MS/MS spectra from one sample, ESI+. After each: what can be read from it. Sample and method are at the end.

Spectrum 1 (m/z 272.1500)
90.9771:1.64
124.0869:5.68 "C6H10N3+"
135.0026:5.79
148.0871:4.09 "C8H10N3+"
149.0710:5.14 "C8H9N2O+"
162.9980:6.59
230.1404:49.12 "C12H16N5+ (loss of C2H2O)"
231.1241:25.95 "C12H15N4O+ (loss of C2H3N)"
231.1442:6.76
232.0696:23.10
232.1275:1.53
272.1502:100.00 "C14H18N5O+ (precursor)"
Tentative composition C14H18N5O+. This ion alone may not settle the call. tR 7.5 min.

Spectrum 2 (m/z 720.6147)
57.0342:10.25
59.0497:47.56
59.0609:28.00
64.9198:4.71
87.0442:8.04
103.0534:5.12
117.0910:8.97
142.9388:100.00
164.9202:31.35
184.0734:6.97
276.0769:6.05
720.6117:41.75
Fragments with one fitting formula: 87.0442 C4H7O2+, 59.0609 C2H7N2+, 59.0497 C3H7O+, 57.0342 C3H5O+. No formula scored well. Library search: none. tR 7.5 min.

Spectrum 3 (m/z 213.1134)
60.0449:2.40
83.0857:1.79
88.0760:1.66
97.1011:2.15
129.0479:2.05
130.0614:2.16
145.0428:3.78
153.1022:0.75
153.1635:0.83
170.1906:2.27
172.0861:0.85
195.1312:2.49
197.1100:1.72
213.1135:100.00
Tentative composition C12H13N4+. This ion alone may not settle the call. tR 7.5 min.

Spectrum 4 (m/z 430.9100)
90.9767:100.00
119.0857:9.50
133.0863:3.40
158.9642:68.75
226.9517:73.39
Likely inorganic or metal-containing ion. tR 7.5 min.

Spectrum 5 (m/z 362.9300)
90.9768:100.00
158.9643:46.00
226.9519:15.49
Likely salt cluster ion: C2H9O10SNa6+. tR 7.6 min.

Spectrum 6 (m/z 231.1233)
83.0606:14.09 "C4H7N2+"
87.9771:16.31
90.9768:11.61
104.0083:14.55
107.0605:9.19 "C6H7N2+"
121.9725:4.97
148.0871:20.42 "C8H10N3+ (loss of C4H5NO)"
149.0713:33.13 "C8H9N2O+ (loss of C4H6N2)"
150.0662:24.52 "C7H8N3O+ (loss of C5H7N)"
162.9978:22.92
165.9626:6.63
189.1135:15.55 "C10H13N4+ (loss of C2H2O)"
190.0972:25.37 "C10H12N3O+ (loss of C2H3N)"
231.1235:100.00 "C12H15N4O+ (precursor)"
Tentative composition C12H15N4O+. tR 7.6 min.

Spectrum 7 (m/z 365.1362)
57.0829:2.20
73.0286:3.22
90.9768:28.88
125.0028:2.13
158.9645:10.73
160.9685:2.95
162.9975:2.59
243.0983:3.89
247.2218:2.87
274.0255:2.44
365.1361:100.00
Tentative composition C20H22NaO5+. This ion alone may not settle the call. tR 7.6 min.

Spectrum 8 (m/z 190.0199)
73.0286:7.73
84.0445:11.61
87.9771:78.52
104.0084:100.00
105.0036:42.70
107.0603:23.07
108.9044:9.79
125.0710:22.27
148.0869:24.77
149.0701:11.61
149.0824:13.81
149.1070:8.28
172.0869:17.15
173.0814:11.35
No formula scored well. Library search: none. tR 7.6 min.

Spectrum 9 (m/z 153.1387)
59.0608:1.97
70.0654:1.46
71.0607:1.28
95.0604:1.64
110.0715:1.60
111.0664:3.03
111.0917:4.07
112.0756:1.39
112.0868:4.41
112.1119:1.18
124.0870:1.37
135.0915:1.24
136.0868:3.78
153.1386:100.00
The ion is C9H17N2+. tR 7.7 min.

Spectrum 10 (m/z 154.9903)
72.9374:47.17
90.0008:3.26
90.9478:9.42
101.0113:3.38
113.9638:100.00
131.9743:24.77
Likely inorganic or metal-containing ion. tR 7.8 min.

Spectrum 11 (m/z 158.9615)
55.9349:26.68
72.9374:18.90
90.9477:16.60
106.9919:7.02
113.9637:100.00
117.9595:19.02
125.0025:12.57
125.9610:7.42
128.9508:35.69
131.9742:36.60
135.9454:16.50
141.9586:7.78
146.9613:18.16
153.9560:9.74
Likely inorganic or metal-containing ion. tR 7.8 min.

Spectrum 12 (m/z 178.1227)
55.9349:5.08
58.0656:18.77 "C3H8N+"
73.0287:5.75
91.0543:10.10 "C7H7+ (loss of C4H9NO)"
119.0492:42.80 "C8H7O+ (loss of C3H9N)"
120.0525:4.44
128.9508:17.43
131.9741:3.73
135.9454:5.02
146.9614:11.96
149.0121:3.99
153.9560:3.97
155.9747:14.71
178.1227:100.00 "C11H16NO+ (precursor)"
[M]+ of C11H16NO; best candidate, uncertain: trimethyl(phenacyl)azanium, C[N+](C)(C)CC(=O)c1ccccc1. tR 7.9 min.
Chance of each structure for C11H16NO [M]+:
trimethyl(phenacyl)azanium, C[N+](C)(C)CC(=O)c1ccccc1, p=0.55
not listed, p=0.45

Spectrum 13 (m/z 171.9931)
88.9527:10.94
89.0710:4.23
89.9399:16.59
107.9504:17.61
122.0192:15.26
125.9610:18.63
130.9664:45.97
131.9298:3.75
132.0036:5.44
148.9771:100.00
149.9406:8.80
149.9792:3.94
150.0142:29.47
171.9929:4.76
Likely inorganic or metal-containing ion. tR 7.9 min.

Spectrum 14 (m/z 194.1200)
58.0656:15.88 "C3H8N+"
84.9599:7.25
89.0598:47.24
107.9598:5.65
111.9683:10.77
129.9789:5.55
133.0859:13.40
135.0440:44.60 "C8H7O2+ (loss of C3H9N)"
141.9704:7.46
142.9782:7.46
149.0121:6.09
170.9728:13.61
176.9719:5.83
194.1175:100.00 "C11H16NO2+ (precursor)"
Likely formula C11H15NO2 ([M+H]+, ion C11H16NO2+). tR 7.9 min.

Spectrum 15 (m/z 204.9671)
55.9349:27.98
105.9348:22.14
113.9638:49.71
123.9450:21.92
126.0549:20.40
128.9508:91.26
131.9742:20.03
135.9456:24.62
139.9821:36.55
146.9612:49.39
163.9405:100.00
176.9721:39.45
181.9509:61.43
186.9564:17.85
Likely inorganic or metal-containing ion. tR 8.0 min.

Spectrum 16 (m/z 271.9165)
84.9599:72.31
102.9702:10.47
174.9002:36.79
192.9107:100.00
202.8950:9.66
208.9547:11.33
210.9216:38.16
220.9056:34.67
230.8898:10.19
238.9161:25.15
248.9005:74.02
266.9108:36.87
Likely inorganic or metal-containing ion. tR 8.0 min.

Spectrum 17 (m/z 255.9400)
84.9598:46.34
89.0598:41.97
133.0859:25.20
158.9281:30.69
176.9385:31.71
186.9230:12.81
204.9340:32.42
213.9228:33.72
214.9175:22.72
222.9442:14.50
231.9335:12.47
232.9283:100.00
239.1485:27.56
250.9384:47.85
Likely inorganic or metal-containing ion. tR 8.0 min.

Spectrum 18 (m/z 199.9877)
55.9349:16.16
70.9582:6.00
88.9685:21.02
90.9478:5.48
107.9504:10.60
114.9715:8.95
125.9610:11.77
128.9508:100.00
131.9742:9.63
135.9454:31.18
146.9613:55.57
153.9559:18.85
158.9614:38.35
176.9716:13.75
Likely inorganic or metal-containing ion. tR 8.0 min.

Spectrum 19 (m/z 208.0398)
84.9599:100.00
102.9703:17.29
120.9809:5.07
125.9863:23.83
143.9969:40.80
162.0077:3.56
Likely calcium adduct ion: CaC7H10N3O2+. tR 8.0 min.

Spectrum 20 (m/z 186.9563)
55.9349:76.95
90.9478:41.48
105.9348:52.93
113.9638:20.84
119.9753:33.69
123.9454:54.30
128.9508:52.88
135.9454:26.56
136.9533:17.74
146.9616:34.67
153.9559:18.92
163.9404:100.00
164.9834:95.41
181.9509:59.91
Likely inorganic or metal-containing ion. tR 8.0 min.

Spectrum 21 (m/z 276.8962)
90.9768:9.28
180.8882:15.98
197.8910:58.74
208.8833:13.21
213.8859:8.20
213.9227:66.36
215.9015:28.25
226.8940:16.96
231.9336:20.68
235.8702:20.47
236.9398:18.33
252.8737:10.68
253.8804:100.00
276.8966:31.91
Likely inorganic or metal-containing ion. tR 8.0 min.

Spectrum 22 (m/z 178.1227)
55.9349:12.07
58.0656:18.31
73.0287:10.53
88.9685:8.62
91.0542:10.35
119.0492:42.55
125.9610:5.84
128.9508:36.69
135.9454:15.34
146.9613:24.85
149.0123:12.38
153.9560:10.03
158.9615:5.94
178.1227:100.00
The ion is C11H16NO+. A better scan would help confirm this. tR 8.0 min.

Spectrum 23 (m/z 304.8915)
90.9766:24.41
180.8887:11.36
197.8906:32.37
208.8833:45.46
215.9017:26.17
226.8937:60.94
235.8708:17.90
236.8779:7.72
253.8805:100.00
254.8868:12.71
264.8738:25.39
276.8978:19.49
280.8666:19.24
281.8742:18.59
Likely inorganic or metal-containing ion. tR 8.0 min.

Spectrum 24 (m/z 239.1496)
59.0496:26.81 "C3H7O+"
73.0288:21.74 "C3H5O2+"
87.0442:3.71
89.0599:100.00 "C4H9O2+"
105.0336:60.11 "C7H5O+"
133.0861:42.14 "C6H13O3+"
149.0600:6.57
163.0756:57.67
164.0788:7.56
195.1233:23.82 "C8H19O5+ (loss of C2H4O)"
203.9111:3.32
215.9142:6.69
239.1499:6.40 "C10H23O6+ (precursor)"
[M+H]+ of C10H22O6; a weak lead is pentaethylene glycol, OCCOCCOCCOCCOCCO or something close to it. tR 8.1 min.
Chance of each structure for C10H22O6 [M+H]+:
pentaethylene glycol, OCCOCCOCCOCCOCCO, p=0.32
not listed, p=0.68

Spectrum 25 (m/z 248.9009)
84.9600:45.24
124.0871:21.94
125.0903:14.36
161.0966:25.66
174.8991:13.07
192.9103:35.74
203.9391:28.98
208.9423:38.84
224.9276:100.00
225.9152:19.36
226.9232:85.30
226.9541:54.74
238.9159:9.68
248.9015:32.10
Likely inorganic or metal-containing ion. tR 8.1 min.

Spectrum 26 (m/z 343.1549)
87.0441:6.77 "C4H7O2+"
89.0599:28.81
105.0337:56.49 "C7H5O+"
106.0371:4.37
133.0861:20.42
163.0756:100.00 "C10H11O2+"
164.0790:11.27
327.2020:9.98
[M+H]+ of C20H22O5; best candidate, uncertain: Di(propylene glycol) dibenzoate, CC(COCC(C)OC(=O)c1ccccc1)OC(=O)c1ccccc1. Class: Benzene and substituted derivatives. tR 8.1 min.
Chance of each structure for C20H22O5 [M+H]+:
Di(propylene glycol) dibenzoate, CC(COCC(C)OC(=O)c1ccccc1)OC(=O)c1ccccc1, p=0.59
2-(2-benzoyloxypropoxy)propyl benzoate, CC(COC(=O)c1ccccc1)OCC(C)OC(=O)c1ccccc1, p=0.11
3-(3-benzoyloxypropoxy)propyl benzoate, O=C(OCCCOCCCOC(=O)c1ccccc1)c1ccccc1, p=0.10
2-(1-benzoyloxypropan-2-yloxy)propyl benzoate, CC(COC(=O)c1ccccc1)OC(C)COC(=O)c1ccccc1, p=0.09
not listed, p=0.11

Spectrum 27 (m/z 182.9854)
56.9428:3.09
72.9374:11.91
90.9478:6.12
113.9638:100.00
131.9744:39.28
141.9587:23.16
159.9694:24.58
Likely inorganic or metal-containing ion. tR 8.1 min.

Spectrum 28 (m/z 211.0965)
87.0443:5.46 "C4H7O2+"
89.0597:3.87
105.0337:54.88 "C7H5O+"
106.0369:3.40
149.0599:100.00 "C9H9O2+ (loss of C2H6O2)"
150.0632:10.60
187.9170:3.04
[M+H]+ of C11H14O4; a weak lead is 2-(2-Hydroxyethoxy)ethyl benzoate, O=C(OCCOCCO)c1ccccc1 or something close to it. Class: Benzene and substituted derivatives. tR 8.1 min.
Chance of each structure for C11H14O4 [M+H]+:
2-(2-Hydroxyethoxy)ethyl benzoate, O=C(OCCOCCO)c1ccccc1, p=0.45
not listed, p=0.55

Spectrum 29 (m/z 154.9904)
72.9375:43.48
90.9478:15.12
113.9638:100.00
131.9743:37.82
Likely inorganic or metal-containing ion. tR 8.1 min.

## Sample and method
Species: Homo sapiens
Mass spectrometer: Q Exactive
Time: day 3
Material: feces
Extract: ethanol-water (9:1)
Method: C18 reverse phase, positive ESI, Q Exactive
Keywords: SEED, untargeted metabolomics, fecal
